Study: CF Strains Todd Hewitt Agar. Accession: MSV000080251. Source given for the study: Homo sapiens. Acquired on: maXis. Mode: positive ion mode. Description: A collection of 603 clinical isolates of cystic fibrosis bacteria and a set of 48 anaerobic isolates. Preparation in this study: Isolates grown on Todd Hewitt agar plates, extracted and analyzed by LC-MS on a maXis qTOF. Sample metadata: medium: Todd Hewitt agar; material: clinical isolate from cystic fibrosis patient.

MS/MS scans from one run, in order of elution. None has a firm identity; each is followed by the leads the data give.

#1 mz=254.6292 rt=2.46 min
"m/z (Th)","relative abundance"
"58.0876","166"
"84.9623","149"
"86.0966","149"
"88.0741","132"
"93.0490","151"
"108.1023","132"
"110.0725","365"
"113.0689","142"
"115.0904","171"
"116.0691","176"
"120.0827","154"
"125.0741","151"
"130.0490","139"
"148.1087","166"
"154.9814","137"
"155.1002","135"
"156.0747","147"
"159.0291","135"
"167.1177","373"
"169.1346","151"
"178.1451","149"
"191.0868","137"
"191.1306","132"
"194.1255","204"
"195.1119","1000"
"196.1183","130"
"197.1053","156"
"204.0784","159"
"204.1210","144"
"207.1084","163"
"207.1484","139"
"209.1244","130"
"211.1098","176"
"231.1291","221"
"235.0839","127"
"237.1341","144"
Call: Not annotated.

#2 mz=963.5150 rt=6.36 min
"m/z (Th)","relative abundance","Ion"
"195.0020","357","C3H9NaO6P+"
"251.8315","93",""
"253.0096","89",""
"255.9684","117",""
"299.2577","144","C18H35O3+"
"300.2818","87",""
"303.1651","107",""
"305.0163","89",""
"314.9279","106",""
"365.7063","100",""
"387.0079","104",""
"400.8962","89",""
"484.9666","93",""
"488.3302","106",""
"491.7230","100",""
"492.1728","102",""
"493.1259","83",""
"493.1612","104",""
"493.2530","1000",""
"494.2531","489",""
"496.2208","113",""
"496.2710","94",""
"515.2350","180",""
"522.5919","100",""
"527.2238","119",""
"528.6855","102",""
"588.1219","98",""
"648.2311","83",""
"649.0255","85",""
"677.2414","96",""
"753.0498","85",""
"781.1562","83",""
"803.3809","87",""
"875.1685","98",""
"892.9833","83",""
"924.0504","93",""
Call: Tentatively the lipid LPG 15:0 (C21H43O9P, [2M+Na]+). This ion alone may not settle the call.

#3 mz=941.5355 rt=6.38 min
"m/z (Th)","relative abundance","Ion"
"118.0868","135",""
"142.1095","99",""
"184.0844","101",""
"224.0936","127",""
"226.9805","97",""
"243.2680","122","C16H35O+"
"299.2587","1000","C18H35O3+"
"299.3076","135",""
"300.2604","468",""
"314.0782","99",""
"339.2494","225","C20H35O4+"
"345.1737","135",""
"365.2654","137","C22H37O4+"
"398.9362","120",""
"436.2437","114",""
"438.7426","172",""
"474.2647","167",""
"475.2544","137",""
"493.2391","97",""
"494.2521","101",""
"515.2150","94",""
"516.2327","152",""
"523.8240","120",""
"559.5212","120","C34H72O3P+"
"570.4337","157",""
"586.0121","152",""
"587.5579","161","C36H75O5+"
"594.2313","131",""
"617.1514","103",""
"636.1306","103",""
"643.1493","124",""
"671.9180","94",""
"673.1244","101",""
"722.5211","109",""
"723.0347","97",""
"723.1149","131",""
Call: Tentatively the lipid LPG 15:0 (C21H43O9P, [2M+H]+). This ion alone may not settle the call.

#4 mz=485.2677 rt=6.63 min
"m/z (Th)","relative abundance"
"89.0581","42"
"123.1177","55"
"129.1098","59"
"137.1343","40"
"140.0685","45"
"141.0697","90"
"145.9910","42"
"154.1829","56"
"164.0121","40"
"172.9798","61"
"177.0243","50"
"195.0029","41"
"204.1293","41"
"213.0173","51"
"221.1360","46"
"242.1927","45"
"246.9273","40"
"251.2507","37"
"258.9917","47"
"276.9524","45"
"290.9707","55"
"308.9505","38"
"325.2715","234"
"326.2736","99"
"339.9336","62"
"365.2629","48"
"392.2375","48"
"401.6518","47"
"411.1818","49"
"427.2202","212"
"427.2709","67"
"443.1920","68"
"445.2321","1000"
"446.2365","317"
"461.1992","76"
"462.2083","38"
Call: Small ions: 141.0697 C11H9+, 123.1177 C9H15+.
